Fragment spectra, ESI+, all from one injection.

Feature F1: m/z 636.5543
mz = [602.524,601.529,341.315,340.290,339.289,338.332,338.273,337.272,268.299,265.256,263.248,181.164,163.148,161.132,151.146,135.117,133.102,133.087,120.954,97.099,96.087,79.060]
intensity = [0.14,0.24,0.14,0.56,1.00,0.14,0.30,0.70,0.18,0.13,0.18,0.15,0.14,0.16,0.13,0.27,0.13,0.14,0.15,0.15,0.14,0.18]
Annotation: C39H74NO5+; most likely C39H70O5 as [M+NH4]+. No structure assigned. Much of the strong signal is not assigned to this ion. Eluted at 10.9 min.

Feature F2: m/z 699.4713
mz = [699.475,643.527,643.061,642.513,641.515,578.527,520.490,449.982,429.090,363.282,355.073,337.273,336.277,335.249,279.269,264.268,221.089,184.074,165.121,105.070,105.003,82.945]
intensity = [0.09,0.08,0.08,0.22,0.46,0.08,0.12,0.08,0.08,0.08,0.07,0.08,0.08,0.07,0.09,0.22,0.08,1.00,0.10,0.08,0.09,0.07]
assignment = ["precursor","","","","","","","","","","","C21H37O3+","","","C19H35O+","C18H34N+","","","","C8H9+","",""]
Annotation: Best ion formula, uncertain: C37H68N2O8P+. Eluted at 10.9 min.

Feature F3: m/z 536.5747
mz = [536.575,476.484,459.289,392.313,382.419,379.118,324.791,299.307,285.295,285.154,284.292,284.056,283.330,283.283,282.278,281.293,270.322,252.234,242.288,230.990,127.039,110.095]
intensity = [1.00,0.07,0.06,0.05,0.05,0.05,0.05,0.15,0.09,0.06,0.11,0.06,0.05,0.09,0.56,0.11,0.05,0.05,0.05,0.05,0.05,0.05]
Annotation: Best ion formula, uncertain: C36H74NO+. Eluted at 10.9 min.

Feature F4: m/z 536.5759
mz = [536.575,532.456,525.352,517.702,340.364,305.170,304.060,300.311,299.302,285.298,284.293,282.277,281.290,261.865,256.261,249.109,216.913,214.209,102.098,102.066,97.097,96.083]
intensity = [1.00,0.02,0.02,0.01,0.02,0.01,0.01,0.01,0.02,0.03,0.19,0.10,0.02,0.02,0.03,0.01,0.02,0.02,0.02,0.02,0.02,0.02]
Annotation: Best ion formula, uncertain: C36H74NO+. Eluted at 11.7 min.

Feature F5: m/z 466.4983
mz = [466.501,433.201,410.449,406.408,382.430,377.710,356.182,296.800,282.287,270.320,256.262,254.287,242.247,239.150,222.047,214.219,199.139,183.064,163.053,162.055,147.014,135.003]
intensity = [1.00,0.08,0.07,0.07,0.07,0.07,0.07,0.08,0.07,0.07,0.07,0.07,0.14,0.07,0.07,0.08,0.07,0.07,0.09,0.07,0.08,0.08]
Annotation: Best ion formula, uncertain: C31H64NO+. Eluted at 12.0 min.

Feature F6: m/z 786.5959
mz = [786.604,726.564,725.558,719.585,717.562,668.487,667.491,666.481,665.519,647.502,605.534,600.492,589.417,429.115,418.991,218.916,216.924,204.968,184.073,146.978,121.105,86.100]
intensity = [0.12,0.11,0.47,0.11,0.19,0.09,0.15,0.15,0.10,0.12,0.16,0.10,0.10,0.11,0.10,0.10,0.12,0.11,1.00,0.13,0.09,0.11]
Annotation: Best ion formula, uncertain: C44H85NO8P+. A better scan would help confirm this. Eluted at 12.1 min.

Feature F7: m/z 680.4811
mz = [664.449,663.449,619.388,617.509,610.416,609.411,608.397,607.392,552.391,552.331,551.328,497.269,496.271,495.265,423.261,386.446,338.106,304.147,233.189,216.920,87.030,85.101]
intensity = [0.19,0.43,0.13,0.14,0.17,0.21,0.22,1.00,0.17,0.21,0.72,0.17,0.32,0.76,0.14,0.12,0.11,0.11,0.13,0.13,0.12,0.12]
assignment = ["C41H63NO4P+ loss of CH4","C42H64O4P+ loss of NH3","","","","","","C38H56O4P+ loss of C4H11N","","","C34H48O4P+","","","C30H40O4P+","","","C20H19O3P+•","","C16H25O+","","","C6H13+"]
Annotation: Likely Tris(2,4-di-tert-butylphenyl)phosphate, CC(C)(C)c1ccc(OP(=O)(Oc2ccc(C(C)(C)C)cc2C(C)(C)C)Oc2ccc(C(C)(C)C)cc2C(C)(C)C)c(C(C)(C)C)c1 (C42H63O4P, [M+NH4]+). Eluted at 12.5 min.
Candidates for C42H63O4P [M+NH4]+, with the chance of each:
  Tris(2,4-di-tert-butylphenyl)phosphate, CC(C)(C)c1ccc(OP(=O)(Oc2ccc(C(C)(C)C)cc2C(C)(C)C)Oc2ccc(C(C)(C)C)cc2C(C)(C)C)c(C(C)(C)C)c1: 80%
  none of these: 20%

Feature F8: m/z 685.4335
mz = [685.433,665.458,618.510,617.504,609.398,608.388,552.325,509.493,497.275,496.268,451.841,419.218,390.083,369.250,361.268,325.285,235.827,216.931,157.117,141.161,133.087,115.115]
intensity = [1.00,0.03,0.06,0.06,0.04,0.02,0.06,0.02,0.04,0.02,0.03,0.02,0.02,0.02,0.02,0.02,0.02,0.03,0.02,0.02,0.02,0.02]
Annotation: Composition C42H63NaO4P+; not identified further. This ion alone may not settle the call. Eluted at 12.6 min.

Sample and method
Source: Homo sapiens
MS platform: maXis
Preparation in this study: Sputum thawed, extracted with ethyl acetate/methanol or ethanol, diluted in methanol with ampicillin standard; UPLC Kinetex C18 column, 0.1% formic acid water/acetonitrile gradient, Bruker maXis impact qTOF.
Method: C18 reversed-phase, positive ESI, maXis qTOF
Material: sputum
Study: Cross Sectional CF Sputum Samples
Tags: cystic fibrosis, sputum
